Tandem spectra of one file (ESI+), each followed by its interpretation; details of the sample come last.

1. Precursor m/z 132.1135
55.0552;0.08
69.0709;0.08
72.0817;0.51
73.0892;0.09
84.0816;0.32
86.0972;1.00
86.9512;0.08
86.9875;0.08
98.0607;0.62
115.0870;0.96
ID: Composition C5H14N3O+; not identified further. Eluted at 19.3 min.

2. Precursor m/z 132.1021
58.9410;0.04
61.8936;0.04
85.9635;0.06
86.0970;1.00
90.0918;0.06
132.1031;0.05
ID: Ion C6H14NO2+, likely [M+H]+ of C6H13NO2; structure open. Likely class: Carboxylic acids and derivatives. Eluted at 21.5 min.
Peaks:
- 132.1031: C6H14NO2+ precursor
- 90.0918: C4H12NO+
- 86.0970: C5H12N+
Candidates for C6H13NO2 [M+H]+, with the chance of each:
- 0.27 Isoleucine, CCC(C)C(N)C(=O)O
- 0.04 Leucine, CC(C)CC(N)C(=O)O
- 0.69 other

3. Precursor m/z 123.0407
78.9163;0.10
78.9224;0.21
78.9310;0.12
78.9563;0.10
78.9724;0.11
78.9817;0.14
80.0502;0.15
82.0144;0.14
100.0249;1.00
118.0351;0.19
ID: Reads as magnesium adduct ion (MgC4H7N2O+). A better scan would help confirm this. Eluted at 28.8 min.

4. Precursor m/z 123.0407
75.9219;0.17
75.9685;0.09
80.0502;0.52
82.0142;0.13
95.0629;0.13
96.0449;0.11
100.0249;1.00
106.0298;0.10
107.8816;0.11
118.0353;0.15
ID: Reads as magnesium adduct ion (MgC4H7N2O+). Eluted at 18.7 min.

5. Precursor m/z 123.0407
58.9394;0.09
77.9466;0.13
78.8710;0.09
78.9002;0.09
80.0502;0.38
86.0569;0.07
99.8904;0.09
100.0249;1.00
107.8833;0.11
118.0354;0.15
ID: Reads as magnesium adduct ion (MgC4H7N2O+). A better scan would help confirm this. Eluted at 20.0 min.

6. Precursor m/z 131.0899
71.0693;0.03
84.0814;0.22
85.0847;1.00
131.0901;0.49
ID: Losses from the precursor: CH2O2 to 85.0847. Eluted at 19.2 min.

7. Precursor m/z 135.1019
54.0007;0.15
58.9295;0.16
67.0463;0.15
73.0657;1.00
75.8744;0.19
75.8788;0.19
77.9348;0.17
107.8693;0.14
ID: Ion C6H15O3+, likely [M+H]+ of C6H14O3; structure open. Much of the strong signal is not assigned to this ion. Eluted at 19.3 min.

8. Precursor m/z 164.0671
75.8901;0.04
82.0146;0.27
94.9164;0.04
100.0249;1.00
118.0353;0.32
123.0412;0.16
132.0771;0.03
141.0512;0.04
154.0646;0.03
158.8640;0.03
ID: Reads as magnesium adduct ion (MgC6H10N3O+). Eluted at 20.6 min.

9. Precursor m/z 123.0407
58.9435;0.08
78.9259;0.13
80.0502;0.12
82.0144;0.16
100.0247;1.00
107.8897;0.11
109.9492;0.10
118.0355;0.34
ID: Reads as magnesium adduct ion (MgC4H7N2O+). Eluted at 22.7 min.

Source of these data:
Organism: Homo sapiens
Mass spectrometer: Thermo Q Exactive HF hybrid Orbitrap
Preparation in this study: Stool polar metabolite extraction at 10 mg/mL; HILIC (SeQuant ZIC-pHILIC) LC-MS/MS on Thermo Q Exactive HF with data-dependent acquisition.
Study design: Global polar stool metabolomics in children at high risk of peanut allergy, comparing those who developed peanut allergy with those who stayed tolerant. Stool was sampled in infancy and again in mid-childhood from the same children.
Material: feces
Clinical group: not peanut allergic (tolerant)
Sample metadata: allergic infant: Tolerant 8 yrs; chromatography: HILIC; SeQuant ZIC-pHILIC (150 x 2.1 mm,5um)
Data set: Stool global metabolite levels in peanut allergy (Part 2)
